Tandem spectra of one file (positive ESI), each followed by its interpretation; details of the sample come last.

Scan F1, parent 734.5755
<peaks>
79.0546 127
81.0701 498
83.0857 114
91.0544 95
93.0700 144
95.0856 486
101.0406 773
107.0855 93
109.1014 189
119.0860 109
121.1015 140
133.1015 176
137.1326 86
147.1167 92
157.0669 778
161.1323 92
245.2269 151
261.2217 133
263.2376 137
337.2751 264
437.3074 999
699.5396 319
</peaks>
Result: Losses from the precursor: H2O + NH3 to 699.5396. Low-mass fragments fit 161.1323 C12H17+, 147.1167 C11H15+, 137.1326 C10H17+, 133.1015 C10H13+, 121.1015 C9H13+, 119.0860 C9H11+, 109.1014 C8H13+, 107.0855 C8H11+, 95.0856 C7H11+, 93.0700 C7H9+, 91.0544 C7H7+, 83.0857 C6H11+, 81.0701 C6H9+, 79.0546 C6H7+. No formula scored well. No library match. Retention 432 s.

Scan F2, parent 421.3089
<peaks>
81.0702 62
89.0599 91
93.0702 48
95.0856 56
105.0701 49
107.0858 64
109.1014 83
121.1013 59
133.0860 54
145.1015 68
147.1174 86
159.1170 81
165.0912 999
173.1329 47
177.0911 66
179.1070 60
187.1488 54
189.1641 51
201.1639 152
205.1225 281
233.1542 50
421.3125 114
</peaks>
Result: Tentative composition C29H41O2+. Confidence 0.76. Retention 433 s.
Structure candidates, most likely first: CC(C)=CCCC(C)=CC=CC(C)=CC=CC1(C)CCc2c(C)c(O)c(C)c(C)c2O1 as [M+H]+ (0.19) | COc1cc(C)c(OC)c(CC=C(C)CC(O)C=C(C)CCC=C(C)C(O)CC=C(C)C)c1 as [M+H-2H2O]+ (in silico) (0.05) | CC(=CCCC(C)=CCCC1(C)CCc2c(C)c(O)c(C)c(C)c2O1)CCC=C(CO)CO as [M+H-2H2O]+ (0.03) | other (0.73)
Peak assignments: 421.3125: C29H41O2+ precursor | 233.1542: C15H21O2+ | 205.1225: C13H17O2+ | 201.1639: C15H21+ | 189.1641: C14H21+ | 187.1488: C14H19+ | 179.1070: C11H15O2+ | 177.0911: C11H13O2+ | 173.1329: C13H17+ | 165.0912: C10H13O2+ | 159.1170: C12H15+ | 147.1174: C11H15+ | 145.1015: C11H13+ | 121.1013: C9H13+ | 109.1014: C8H13+ | 107.0858: C8H11+ | 105.0701: C8H9+ | 95.0856: C7H11+ | 93.0702: C7H9+ | 81.0702: C6H9+

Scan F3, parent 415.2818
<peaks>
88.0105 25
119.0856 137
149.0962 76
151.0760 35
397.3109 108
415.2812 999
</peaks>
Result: Tentative composition C24H40NaO4+. Confidence 0.53. Retention 332 s.
Peak assignments: 415.2812: C24H40NaO4+ precursor | 151.0760: C9H11O2+ | 149.0962: C10H13O+ | 119.0856: C9H11+

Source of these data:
Species: Mus musculus
Acquired on: Q Exactive
Preparation in this study: Feces homogenized in 50% MeOH/water 1:10 w/v, dried, resuspended with sulfadimethoxine standard. Kinetex polar C18 UPLC, Q Exactive Orbitrap, positive ESI, data-dependent MS/MS.
Method: LC-MS/MS positive mode, Q Exactive, C18
Material: feces
Extract: 50% methanol in water
Data set: Sex differences in HCC mouse fecal
MassIVE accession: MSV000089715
